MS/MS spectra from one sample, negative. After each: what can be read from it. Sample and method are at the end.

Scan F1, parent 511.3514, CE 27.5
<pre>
451.3300  100 [C24H43N4O4-]
59.0127  42
452.3332  16
83.0492  9
225.1609  8 [C12H21N2O2-]
433.3187  5 [C24H41N4O3-]
81.0335  2
</pre>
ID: Tentative composition C26H47N4O6-. Class: Lactams. Estimated probability 0.85.

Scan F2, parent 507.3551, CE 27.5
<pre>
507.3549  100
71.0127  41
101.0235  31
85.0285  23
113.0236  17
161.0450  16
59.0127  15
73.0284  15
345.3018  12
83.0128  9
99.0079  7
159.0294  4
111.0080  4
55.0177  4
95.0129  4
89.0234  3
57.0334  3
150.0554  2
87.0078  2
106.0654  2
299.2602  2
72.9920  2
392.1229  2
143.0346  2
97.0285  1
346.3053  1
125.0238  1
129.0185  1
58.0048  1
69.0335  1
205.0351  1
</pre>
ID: Precursor loses C6H10O5 to 345.3018. Formula candidates: C27H47N4O5- (score 0.17, explains 87%). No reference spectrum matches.

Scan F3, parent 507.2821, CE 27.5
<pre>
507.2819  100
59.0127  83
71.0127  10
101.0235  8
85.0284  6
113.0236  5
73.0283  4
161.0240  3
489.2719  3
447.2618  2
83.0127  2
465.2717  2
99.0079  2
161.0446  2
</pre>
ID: Formula candidates: C25H39N4O7- (score 0.33, explains 93%). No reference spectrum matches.

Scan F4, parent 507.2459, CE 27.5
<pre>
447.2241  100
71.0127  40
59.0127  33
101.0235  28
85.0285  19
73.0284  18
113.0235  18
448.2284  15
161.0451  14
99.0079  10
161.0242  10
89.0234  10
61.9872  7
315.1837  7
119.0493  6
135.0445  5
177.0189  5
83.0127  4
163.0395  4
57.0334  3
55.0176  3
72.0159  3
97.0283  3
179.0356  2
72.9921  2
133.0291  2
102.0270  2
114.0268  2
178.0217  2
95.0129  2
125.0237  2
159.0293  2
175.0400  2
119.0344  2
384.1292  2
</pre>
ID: Formula candidates: C24H35N4O8- (score 0.12, explains 86%). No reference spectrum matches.

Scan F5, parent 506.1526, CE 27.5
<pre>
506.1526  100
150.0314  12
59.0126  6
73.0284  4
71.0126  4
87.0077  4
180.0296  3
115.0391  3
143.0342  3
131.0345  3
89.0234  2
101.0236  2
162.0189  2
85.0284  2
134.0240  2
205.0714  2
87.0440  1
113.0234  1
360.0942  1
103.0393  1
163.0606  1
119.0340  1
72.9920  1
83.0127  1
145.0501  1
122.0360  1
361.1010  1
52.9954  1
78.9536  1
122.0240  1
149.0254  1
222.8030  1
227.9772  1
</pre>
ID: Precursor loses C6H10O4 to 360.0942. Small ions: 150.0314 C6H4N3O2-, 122.0360 C5H4N3O-. Formula candidates: C21H24N5O10- (score 0.10, explains 95%). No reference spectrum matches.

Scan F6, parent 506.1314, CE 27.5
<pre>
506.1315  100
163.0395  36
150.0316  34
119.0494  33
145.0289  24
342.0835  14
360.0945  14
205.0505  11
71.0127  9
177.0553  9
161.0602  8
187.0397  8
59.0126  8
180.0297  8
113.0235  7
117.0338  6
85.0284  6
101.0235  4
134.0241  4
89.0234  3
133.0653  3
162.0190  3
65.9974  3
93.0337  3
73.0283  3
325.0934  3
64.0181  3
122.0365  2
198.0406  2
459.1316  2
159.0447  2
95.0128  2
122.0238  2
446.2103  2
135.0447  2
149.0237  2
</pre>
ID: Small ions: 150.0316 C6H4N3O2-, 122.0365 C5H4N3O-. Formula candidates: C16H24N7O10S- (score 0.10, explains 100%). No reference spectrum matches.

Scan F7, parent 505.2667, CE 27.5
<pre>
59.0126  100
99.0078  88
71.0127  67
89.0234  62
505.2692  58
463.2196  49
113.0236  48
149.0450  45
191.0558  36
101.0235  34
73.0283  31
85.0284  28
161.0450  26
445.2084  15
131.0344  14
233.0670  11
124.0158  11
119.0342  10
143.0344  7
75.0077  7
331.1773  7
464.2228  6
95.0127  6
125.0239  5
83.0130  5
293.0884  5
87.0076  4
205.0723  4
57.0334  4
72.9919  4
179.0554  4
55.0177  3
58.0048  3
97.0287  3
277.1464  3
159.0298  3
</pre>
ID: Precursor loses C3H6 to 463.2196. Formula candidates: C25H37N4O7- (score 0.14, explains 100%). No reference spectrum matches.

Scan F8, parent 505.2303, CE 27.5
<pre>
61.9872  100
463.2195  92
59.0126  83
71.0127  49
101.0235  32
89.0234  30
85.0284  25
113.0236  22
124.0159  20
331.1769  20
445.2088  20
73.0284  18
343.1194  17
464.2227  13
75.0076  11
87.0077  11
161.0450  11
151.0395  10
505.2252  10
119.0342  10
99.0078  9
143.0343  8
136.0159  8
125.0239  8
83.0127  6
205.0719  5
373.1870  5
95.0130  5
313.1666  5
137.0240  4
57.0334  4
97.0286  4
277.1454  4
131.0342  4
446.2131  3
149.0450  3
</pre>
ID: Precursor loses C2H2O to 463.2195, C2H4O2 to 445.2088. No confident formula. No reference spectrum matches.

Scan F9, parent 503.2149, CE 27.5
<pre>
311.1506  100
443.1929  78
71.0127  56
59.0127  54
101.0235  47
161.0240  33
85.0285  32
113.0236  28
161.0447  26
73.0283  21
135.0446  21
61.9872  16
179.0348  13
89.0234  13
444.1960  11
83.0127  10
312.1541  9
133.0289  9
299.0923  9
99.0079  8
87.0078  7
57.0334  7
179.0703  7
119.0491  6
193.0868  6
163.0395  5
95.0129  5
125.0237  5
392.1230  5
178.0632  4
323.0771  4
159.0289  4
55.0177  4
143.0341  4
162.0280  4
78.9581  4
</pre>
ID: Formula candidates: C24H31N4O8- (score 0.12, explains 83%). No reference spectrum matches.

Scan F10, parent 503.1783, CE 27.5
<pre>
179.0710  100 [C10H11O3-]
164.0473  78 [C9H8O3-•]
341.1248  29 [C16H21O8-]
59.0126  13
180.0743  5
71.0127  4
165.0508  4
342.1284  3
101.0235  2
161.0239  2
443.1566  2
</pre>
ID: [M-H]- of C22H32O13; a weak lead is C=CCc1cc(OC)c(OC2OC(CO)C(O)C(O)C2O)c(OC2OC(CO)C(O)C(O)C2O)c1 or something close to it. Estimated probability 0.50.

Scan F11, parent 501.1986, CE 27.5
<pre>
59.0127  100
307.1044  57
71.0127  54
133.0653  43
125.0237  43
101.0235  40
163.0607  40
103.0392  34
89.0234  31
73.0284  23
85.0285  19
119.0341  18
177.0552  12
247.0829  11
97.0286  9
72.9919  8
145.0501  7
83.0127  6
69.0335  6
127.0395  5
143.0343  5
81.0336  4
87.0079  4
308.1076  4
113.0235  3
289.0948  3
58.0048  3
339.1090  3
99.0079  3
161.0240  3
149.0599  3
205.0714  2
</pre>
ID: Formula candidates: C24H29N4O8- (score 0.11, explains 86%). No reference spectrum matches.

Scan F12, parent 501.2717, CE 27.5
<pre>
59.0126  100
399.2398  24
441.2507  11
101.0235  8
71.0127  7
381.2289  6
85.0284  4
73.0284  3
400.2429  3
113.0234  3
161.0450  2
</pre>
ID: Precursor loses C2H4O2 to 441.2507. Formula candidates: C26H37N4O6- (score 0.19, explains 90%). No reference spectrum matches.

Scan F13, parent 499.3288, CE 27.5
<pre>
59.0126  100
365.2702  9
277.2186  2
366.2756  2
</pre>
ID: Formula candidates: C28H43N4O4- (score 0.27, explains 95%). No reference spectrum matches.

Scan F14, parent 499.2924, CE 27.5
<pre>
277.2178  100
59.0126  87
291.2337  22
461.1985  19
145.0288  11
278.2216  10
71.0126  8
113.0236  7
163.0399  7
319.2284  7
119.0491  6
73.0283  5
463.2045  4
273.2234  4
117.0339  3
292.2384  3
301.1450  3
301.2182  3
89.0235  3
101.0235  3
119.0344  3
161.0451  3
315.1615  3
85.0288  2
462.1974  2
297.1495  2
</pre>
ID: Formula candidates: C27H39N4O5- (score 0.19, explains 88%). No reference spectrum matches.

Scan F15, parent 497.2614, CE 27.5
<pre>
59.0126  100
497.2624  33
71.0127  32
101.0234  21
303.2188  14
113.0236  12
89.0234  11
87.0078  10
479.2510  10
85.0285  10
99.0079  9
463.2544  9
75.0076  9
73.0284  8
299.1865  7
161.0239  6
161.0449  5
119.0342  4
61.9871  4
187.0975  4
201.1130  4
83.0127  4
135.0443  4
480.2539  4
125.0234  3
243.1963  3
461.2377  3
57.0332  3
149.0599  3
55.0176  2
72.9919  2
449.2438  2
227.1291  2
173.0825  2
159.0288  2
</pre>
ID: Precursor loses H2O to 479.2510. Formula candidates: C23H37N4O8- (score 0.36, explains 93%). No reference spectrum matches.

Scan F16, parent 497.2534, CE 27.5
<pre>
269.2128  100 [C16H29O3-]
497.2536  38 [C22H42O10P- precursor]
225.2224  24 [C15H29O-]
197.1909  16 [C13H25O-]
270.2164  10
152.9951  9 [C3H6O5P-]
71.0490  8
78.9579  7
223.2066  6 [C15H27O-]
251.2016  4 [C16H27O2-]
59.0126  3
226.2258  2
145.0285  2
</pre>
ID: A weak lead: LPG 16:1;O, C22H43O10P, [M-H]-. Estimated probability 0.89.

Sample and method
Species named by the depositors: Michelia maudiae
MS platform: Q Exactive
Study: Reference metabolome of Michelia maudiae, several tissues, redundant spectra removed
